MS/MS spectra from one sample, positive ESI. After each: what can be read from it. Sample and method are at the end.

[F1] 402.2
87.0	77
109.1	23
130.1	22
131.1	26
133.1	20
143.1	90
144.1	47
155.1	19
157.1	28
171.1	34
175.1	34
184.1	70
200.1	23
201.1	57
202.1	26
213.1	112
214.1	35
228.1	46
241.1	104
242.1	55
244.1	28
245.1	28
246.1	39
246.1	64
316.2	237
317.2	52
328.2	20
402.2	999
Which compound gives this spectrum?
Peaks explained: 316.2 C18H22NO4+, 241.1 C11H13O6+, 184.1 C12H10NO+, 87.0 C4H7O2+. [M+H]+ of C22H27NO6; best candidate, uncertain: CCOC(=O)c1cc2cc3c(cc2oc1=O)N(CCCC(=O)O)C(C)(C)CC3C. Eluted at 2.7 min.
Structure candidates for C22H27NO6 [M+H]+, most likely first: CCOC(=O)c1cc2cc3c(cc2oc1=O)N(CCCC(=O)O)C(C)(C)CC3C 68%; not listed 32%

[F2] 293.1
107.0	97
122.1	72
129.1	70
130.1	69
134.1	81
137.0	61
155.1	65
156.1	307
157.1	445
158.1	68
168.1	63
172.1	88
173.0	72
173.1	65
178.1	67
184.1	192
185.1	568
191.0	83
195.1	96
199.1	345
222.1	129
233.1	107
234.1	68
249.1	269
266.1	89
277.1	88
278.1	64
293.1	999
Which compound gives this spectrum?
Best ion formula, uncertain: C18H17N2O2+. Eluted at 2.2 min.

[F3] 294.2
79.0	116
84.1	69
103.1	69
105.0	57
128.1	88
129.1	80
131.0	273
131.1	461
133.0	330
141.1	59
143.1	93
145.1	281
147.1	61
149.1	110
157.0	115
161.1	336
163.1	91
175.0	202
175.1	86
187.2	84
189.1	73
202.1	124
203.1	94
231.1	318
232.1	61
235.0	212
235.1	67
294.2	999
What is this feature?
Main product ions: 231.1 C15H19O2+, 161.1 C10H9O2+, 145.1 C11H13+, 133.0 C8H5O2+, 131.1 C10H11+, 131.0 C9H7O+. Best ion formula, uncertain: C17H28NO3+. Eluted at 2.1 min.

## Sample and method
Mass spectrometer: Maxis II HD Bruker q-TOF
Run details: run type: standard
Title: NIH NPAC ACONN Natural Products 2179 Standards analyzed by untargeted LC-MS/MS in positive ion mode part 2
Repository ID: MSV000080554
